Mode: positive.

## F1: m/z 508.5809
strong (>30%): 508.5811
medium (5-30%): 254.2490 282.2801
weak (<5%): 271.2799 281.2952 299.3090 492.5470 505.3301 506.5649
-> Tentative composition C35H74N+. This scan alone may not settle the call. Retention time: 673 s.

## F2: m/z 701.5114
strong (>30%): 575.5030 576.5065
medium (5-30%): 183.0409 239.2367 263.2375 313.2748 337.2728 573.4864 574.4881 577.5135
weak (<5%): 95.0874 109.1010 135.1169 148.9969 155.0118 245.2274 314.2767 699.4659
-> [M+H]+ of C39H73O8P; a weak lead is 1-palmitoyl-2-linoleoyl-glycero-3-phosphoethanol, CCCCCC=CCC=CCCCCCCCC(=O)OC(COC(=O)CCCCCCCCCCCCCCC)COP(=O)(O)OCC or something close to it. (p = 0.56). Retention time: 676 s.
Peak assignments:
- m/z 575.5030 C37H67O4+
- m/z 573.4864 C37H65O4+
- m/z 337.2728 C21H37O3+
- m/z 263.2375 C18H31O+
- m/z 239.2367 C16H31O+
- m/z 183.0409 C5H12O5P+
Candidates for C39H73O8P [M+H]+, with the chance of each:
- 1-palmitoyl-2-linoleoyl-glycero-3-phosphoethanol, CCCCCC=CCC=CCCCCCCCC(=O)OC(COC(=O)CCCCCCCCCCCCCCC)COP(=O)(O)OCC: 56%
- CCCCCC=CCC=CCCCCCCCC(=O)OCC(COP(=O)(O)OCC)OC(=O)CCCCCCCCCCCCCCC: 13%
- CCCCCC=CCC=CCCCCCCCC(=O)OC(COC(=O)C(C)CCCCCCCCCCCCC)COP(=O)(O)OCC: 3%
- none of these: 28%

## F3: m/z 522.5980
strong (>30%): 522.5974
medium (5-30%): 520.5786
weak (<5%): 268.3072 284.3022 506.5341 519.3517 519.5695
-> Ion formula C36H76N+; adduct and structure open. This scan alone may not settle the call. Retention time: 678 s.

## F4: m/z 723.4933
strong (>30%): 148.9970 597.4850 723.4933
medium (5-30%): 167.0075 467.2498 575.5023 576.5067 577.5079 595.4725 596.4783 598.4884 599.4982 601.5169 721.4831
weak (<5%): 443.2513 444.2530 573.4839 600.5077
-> [M+Na]+ of C39H73O8P; a weak lead is CCCCCC=CCC=CCCCCCCCC(=O)OCC(COP(=O)(O)OCC)OC(=O)CCCCCCCCCCCCCCC or something close to it. Class: Glycerophospholipids. (p = 0.53). Retention time: 690 s.
Peak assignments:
- m/z 723.4933 C39H73NaO8P+ (precursor)
- m/z 601.5169 C37H70NaO4+
- m/z 573.4839 C35H66NaO4+
- m/z 167.0075 C2H9NaO5P+
- m/z 148.9970 C2H7NaO4P+
Candidates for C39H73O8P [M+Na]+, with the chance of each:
- 1-palmitoyl-2-linoleoyl-glycero-3-phosphoethanol, CCCCCC=CCC=CCCCCCCCC(=O)OC(COC(=O)CCCCCCCCCCCCCCC)COP(=O)(O)OCC: 30%
- CCCCCC=CCC=CCCCCCCCC(=O)OCC(COP(=O)(O)OCC)OC(=O)CCCCCCCCCCCCCCC: 20%
- CCCCCC=CCC=CCCCCCCCC(=O)OC(COC(=O)C(C)CCCCCCCCCCCCC)COP(=O)(O)OCC: 4%
- none of these: 46%

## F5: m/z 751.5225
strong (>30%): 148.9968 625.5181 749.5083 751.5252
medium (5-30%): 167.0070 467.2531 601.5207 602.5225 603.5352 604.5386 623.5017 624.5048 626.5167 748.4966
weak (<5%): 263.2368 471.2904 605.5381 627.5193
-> Ion C41H77NaO8P+, likely [M+Na]+ of C41H77O8P; structure open. (p = 0.98). Retention time: 691 s.
Peak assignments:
- m/z 751.5252 C41H77NaO8P+ (precursor)
- m/z 603.5352 C39H71O4+
- m/z 601.5207 C39H69O4+
- m/z 467.2531 C23H41NaO6P+
- m/z 263.2368 C18H31O+
- m/z 167.0070 C2H9NaO5P+
- m/z 148.9968 C2H7NaO4P+
Candidates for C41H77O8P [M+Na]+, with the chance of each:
- CCCCCCCCC=CCCCCCCCC(=O)OCC(COP(=O)(O)OCC)OC(=O)CCCCCCCC=CCCCCCCCC: 30%
- CCCCCCCCC=CCCCCCCCC(=O)OCC(COP(=O)(OC)OC)OC(=O)CCCCCCCC=CCCCCCCCC: 7%
- none of these: 63%

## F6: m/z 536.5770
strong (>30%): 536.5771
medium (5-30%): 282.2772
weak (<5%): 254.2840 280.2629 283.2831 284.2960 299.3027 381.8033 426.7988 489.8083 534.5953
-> Ion formula C36H74NO+; adduct and structure open. This scan alone may not settle the call. Retention time: 699 s.

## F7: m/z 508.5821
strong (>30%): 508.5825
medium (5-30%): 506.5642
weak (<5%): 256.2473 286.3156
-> Tentative composition C35H74N+. Retention time: 707 s.

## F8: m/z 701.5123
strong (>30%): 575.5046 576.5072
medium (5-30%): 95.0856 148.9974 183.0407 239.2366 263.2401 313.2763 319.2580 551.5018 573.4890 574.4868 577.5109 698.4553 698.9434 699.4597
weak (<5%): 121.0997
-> [M+H]+ of C39H73O8P; a weak lead is 1-palmitoyl-2-linoleoyl-glycero-3-phosphoethanol, CCCCCC=CCC=CCCCCCCCC(=O)OC(COC(=O)CCCCCCCCCCCCCCC)COP(=O)(O)OCC or something close to it. This scan alone may not settle the call. (p = 0.55). Retention time: 708 s.
Peak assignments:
- m/z 575.5046 C37H67O4+
- m/z 573.4890 C37H65O4+
- m/z 551.5018 C35H67O4+
- m/z 239.2366 C16H31O+
- m/z 183.0407 C5H12O5P+
- m/z 95.0856 C7H11+
Candidates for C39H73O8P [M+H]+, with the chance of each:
- 1-palmitoyl-2-linoleoyl-glycero-3-phosphoethanol, CCCCCC=CCC=CCCCCCCCC(=O)OC(COC(=O)CCCCCCCCCCCCCCC)COP(=O)(O)OCC: 55%
- CCCCCC=CCC=CCCCCCCCC(=O)OCC(COP(=O)(O)OCC)OC(=O)CCCCCCCCCCCCCCC: 9%
- CCCCCC=CCC=CCCCCCCCC(=O)OC(COC(=O)C(C)CCCCCCCCCCCCC)COP(=O)(O)OCC: 3%
- none of these: 33%

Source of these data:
Source given for the study: food metagenome
Instrument: maXis
Study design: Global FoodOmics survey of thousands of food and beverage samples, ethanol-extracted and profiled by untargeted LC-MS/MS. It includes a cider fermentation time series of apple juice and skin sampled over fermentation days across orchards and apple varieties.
Extract: ethanol-water
Material: food
Method: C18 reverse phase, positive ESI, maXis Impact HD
Title: GFOP - Food - Plate1-26;28
